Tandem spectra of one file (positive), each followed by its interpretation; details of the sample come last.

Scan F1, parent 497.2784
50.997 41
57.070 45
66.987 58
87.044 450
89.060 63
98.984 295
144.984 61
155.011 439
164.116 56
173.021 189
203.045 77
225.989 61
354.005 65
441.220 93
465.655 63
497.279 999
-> The ion is C28H43NaO4P+. Another ion of the same compound would help confirm this. RT 6.6 min.

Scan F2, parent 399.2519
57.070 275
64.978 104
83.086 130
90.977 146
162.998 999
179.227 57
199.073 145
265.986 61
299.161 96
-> Ion formula probably C18H40O7P+. Much of the strong signal is not assigned to this ion. RT 7.6 min.

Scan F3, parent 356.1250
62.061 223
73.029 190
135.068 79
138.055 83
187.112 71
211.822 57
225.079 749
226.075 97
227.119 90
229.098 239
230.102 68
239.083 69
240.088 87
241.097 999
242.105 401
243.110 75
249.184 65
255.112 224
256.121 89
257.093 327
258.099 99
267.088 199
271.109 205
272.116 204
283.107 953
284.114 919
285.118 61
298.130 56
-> Ranked ion formulas (unconfirmed): C18H18N3O5+, score 0.18. Fragments with one fitting formula: 138.055 C7H8NO2+, 73.029 C3H5O2+, 62.061 C2H8NO+. RT 5.9 min.

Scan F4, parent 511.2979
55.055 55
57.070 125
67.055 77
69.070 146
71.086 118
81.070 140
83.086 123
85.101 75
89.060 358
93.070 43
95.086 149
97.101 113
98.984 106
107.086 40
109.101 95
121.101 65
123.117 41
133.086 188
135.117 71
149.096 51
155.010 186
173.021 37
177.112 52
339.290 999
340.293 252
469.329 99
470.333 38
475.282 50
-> Fragments with one fitting formula: 135.117 C10H15+, 121.101 C9H13+, 109.101 C8H13+, 97.101 C7H13+, 95.086 C7H11+, 89.060 C4H9O2+, 85.101 C6H13+, 83.086 C6H11+, 81.070 C6H9+, 71.086 C5H11+, 69.070 C5H9+, 67.055 C5H7+, 57.070 C4H9+, 55.055 C4H7+. Possible markers: 89.060 (polyethylene glycol unit). RT 5.5 min.

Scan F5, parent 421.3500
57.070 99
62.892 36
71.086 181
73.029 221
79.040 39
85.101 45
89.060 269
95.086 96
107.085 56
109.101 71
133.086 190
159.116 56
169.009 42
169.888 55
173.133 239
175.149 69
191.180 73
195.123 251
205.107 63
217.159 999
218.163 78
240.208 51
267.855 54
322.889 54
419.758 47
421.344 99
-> Ranked ion formulas (unconfirmed): C23H49O6+, score 0.16. Fragments with one fitting formula: 173.133 C13H17+, 159.116 C12H15+, 109.101 C8H13+, 107.085 C8H11+, 95.086 C7H11+, 89.060 C4H9O2+, 73.029 C3H5O2+, 71.086 C5H11+, 57.070 C4H9+. Possible markers: 89.060 (polyethylene glycol unit). RT 6.2 min.

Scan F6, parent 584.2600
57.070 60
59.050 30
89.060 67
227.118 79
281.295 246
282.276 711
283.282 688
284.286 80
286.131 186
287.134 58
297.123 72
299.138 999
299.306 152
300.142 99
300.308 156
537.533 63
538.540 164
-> Fragments with one fitting formula: 89.060 C4H9O2+, 57.070 C4H9+. RT 6.0 min.

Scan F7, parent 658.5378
57.070 62 C4H9+
59.050 69 C3H7O+
60.045 119 C2H6NO+
73.029 110 C3H5O2+
82.080 48
83.086 67 C6H11+
89.060 70
97.101 74 C7H13+
106.050 756 C3H8NO3+
109.101 85 C8H13+
123.117 59 C9H15+
133.086 66
135.117 78 C10H15+
145.061 825 C5H9N2O3+
237.221 999 C16H29O+
266.248 444 C17H32NO+
294.243 887 C18H32NO2+
295.246 119
312.253 252 C18H34NO3+
330.266 92
381.276 222
399.287 133 C21H39N2O5+
544.442 62
-> [M+NH4]+ of C36H68N2O7; a weak lead is CCCCCCCCCCCCCCCCCCC(=O)OC(CCCCC)CCCCCC(=O)NCC(=O)NC(CO)C(=O)O or something close to it. Likely class: Carboxylic acids and derivatives. Estimated probability 0.52. RT 6.5 min.

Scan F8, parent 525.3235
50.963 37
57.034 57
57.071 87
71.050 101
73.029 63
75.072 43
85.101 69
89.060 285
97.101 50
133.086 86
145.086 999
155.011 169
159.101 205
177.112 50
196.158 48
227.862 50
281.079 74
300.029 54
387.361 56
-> Fragments with one fitting formula: 89.060 C4H9O2+, 85.101 C6H13+, 73.029 C3H5O2+, 71.050 C4H7O+, 57.071 C4H9+, 57.034 C3H5O+. Possible markers: 89.060 (polyethylene glycol unit). RT 6.5 min.

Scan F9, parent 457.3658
69.070 151 C5H9+
81.070 249 C6H9+
93.070 112 C7H9+
95.086 222 C7H11+
97.101 111 C7H13+
107.086 166 C8H11+
109.101 272 C8H13+
119.086 77 C9H11+
121.101 131 C9H13+
123.117 147 C9H15+
125.096 77 C8H13O+
133.101 85 C10H13+
135.117 127 C10H15+
147.117 97 C11H15+
149.096 109 C10H13O+
149.133 98 C11H17+
153.127 76 C10H17O+
159.117 76 C12H15+
161.133 72 C12H17+
165.091 329 C10H13O2+
175.148 69 C13H19+
187.112 999 C13H15O+
188.115 139
269.190 108 C19H25O+
289.216 81 C19H29O2+
315.195 138 C20H27O3+
439.282 658
440.285 214
-> Ion formula probably C30H49O3+. Estimated probability 0.84. RT 5.6 min.

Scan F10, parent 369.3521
57.070 96 C4H9+
64.978 222
67.055 89 C5H7+
71.086 82 C5H11+
81.070 347 C6H9+
83.086 237 C6H11+
87.977 259
90.977 999
95.085 428 C7H11+
97.101 81 C7H13+
104.009 330
105.070 173 C8H9+
107.086 192 C8H11+
109.101 423 C8H13+
119.085 97 C9H11+
121.101 174 C9H13+
133.101 95 C10H13+
135.117 410 C10H15+
147.014 292
147.117 761 C11H15+
149.133 289 C11H17+
158.965 345
161.133 657 C12H17+
162.998 105
175.148 258 C13H19+
189.164 92 C14H21+
201.164 87 C15H21+
369.351 870 precursor
-> The ion is C27H45+. Likely class: Steroids and steroid derivatives. Estimated probability 1.00. RT 7.1 min.

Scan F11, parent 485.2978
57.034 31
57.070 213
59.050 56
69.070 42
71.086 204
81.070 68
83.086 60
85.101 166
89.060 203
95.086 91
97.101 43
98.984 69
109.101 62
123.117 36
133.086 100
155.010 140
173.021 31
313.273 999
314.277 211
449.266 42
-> Fragments with one fitting formula: 109.101 C8H13+, 95.086 C7H11+, 89.060 C4H9O2+, 85.101 C6H13+, 83.086 C6H11+, 81.070 C6H9+, 71.086 C5H11+, 59.050 C3H7O+, 57.070 C4H9+. Possible markers: 89.060 (polyethylene glycol unit). RT 5.4 min.

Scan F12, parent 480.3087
60.081 51 C3H10N+
62.061 63 C2H8NO+
67.055 48 C5H7+
69.070 93 C5H9+
81.070 146 C6H9+
83.086 70 C6H11+
86.097 338 C5H12N+
93.070 51 C7H9+
95.086 152 C7H11+
97.101 52 C7H13+
104.107 739 C5H14NO+
107.085 51 C8H11+
109.101 87 C8H13+
121.101 71 C9H13+
123.117 65 C9H15+
125.000 186 C2H6O4P+
137.133 78 C10H17+
149.096 999 C10H13O+
150.099 105
165.091 220 C10H13O2+
181.026 138 C5H10O5P+
184.074 252 C5H15NO4P+
189.127 223 C13H17O+
240.099 79 C8H19NO5P+
301.216 107 C20H29O2+
339.290 230 C21H39O3+
340.294 62
427.362 56
-> Ion formula probably C23H47NO7P+. Likely class: Glycerophospholipids. Estimated probability 0.80. RT 5.2 min.

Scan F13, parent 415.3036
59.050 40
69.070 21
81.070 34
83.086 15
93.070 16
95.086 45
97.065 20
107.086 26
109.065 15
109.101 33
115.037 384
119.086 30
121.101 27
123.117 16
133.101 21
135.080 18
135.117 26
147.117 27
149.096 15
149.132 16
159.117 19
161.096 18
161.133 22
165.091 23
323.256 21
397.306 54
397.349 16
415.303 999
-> Fragments with one fitting formula: 161.133 C12H17+, 147.117 C11H15+, 135.117 C10H15+, 133.101 C10H13+, 121.101 C9H13+, 119.086 C9H11+, 109.101 C8H13+, 107.086 C8H11+, 95.086 C7H11+, 81.070 C6H9+, 69.070 C5H9+, 59.050 C3H7O+. RT 5.2 min.

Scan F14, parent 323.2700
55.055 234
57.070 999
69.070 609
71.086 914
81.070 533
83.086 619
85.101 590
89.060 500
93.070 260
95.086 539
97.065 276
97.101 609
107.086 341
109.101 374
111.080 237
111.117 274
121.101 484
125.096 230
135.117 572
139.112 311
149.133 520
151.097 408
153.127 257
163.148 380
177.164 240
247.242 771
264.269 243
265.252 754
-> Ranked ion formulas (unconfirmed): C19H35N2O2+, score 0.36. Fragments with one fitting formula: 163.148 C12H19+, 149.133 C11H17+, 135.117 C10H15+, 121.101 C9H13+, 111.117 C8H15+, 109.101 C8H13+, 107.086 C8H11+, 97.101 C7H13+, 95.086 C7H11+, 93.070 C7H9+, 89.060 C4H9O2+, 85.101 C6H13+, 83.086 C6H11+, 81.070 C6H9+, 71.086 C5H11+, 69.070 C5H9+, 57.070 C4H9+, 55.055 C4H7+. Possible markers: 89.060 (polyethylene glycol unit). RT 5.4 min.

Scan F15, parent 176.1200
59.050 55
93.045 46 C5H5N2+
94.065 39 C6H8N+
95.060 39 C5H7N2+
107.060 40 C6H7N2+
107.967 152
109.076 35 C6H9N2+
118.005 136
121.076 42 C7H9N2+
132.081 29 C9H10N+
133.076 115 C8H9N2+
134.071 180 C7H8N3+
135.003 30
135.032 250
135.054 42
135.066 97
135.091 190 C8H11N2+
136.087 193 C7H10N3+
136.099 111 C8H12N2+•
137.095 31 C7H11N3+•
148.087 45 C8H10N3+
149.023 44
149.072 30
153.938 32
158.071 143
159.066 37
159.092 43 C10H11N2+
176.118 999 precursor
-> Ion formula probably C10H14N3+. Estimated probability 0.83. RT 6.7 min.

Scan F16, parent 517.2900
63.066 56
169.107 82
176.992 956 C3H7NaO5P+
195.003 401 C3H9NaO6P+
251.030 759
410.074 67
425.244 147
443.254 65
456.889 63
517.289 999 precursor
-> Likely formula C24H47O8P ([M+Na]+, ion C24H47NaO8P+). Likely class: Glycerophospholipids. Estimated probability 0.92. RT 6.0 min.

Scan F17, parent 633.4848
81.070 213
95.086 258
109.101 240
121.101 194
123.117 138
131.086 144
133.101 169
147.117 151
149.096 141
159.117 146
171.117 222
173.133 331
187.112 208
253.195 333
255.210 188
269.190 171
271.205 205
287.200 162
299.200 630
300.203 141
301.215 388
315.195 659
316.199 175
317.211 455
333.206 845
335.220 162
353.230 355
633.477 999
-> Ranked ion formulas (unconfirmed): C37H65N2O6+, score 0.23. Fragments with one fitting formula: 173.133 C13H17+, 171.117 C13H15+, 159.117 C12H15+, 147.117 C11H15+, 133.101 C10H13+, 131.086 C10H11+, 123.117 C9H15+, 121.101 C9H13+, 109.101 C8H13+, 95.086 C7H11+, 81.070 C6H9+. RT 5.7 min.

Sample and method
Source: Rattus norvegicus
Acquired on: Q Exactive
Sample: material: feces
Dataset: ONR RatStudy
Repository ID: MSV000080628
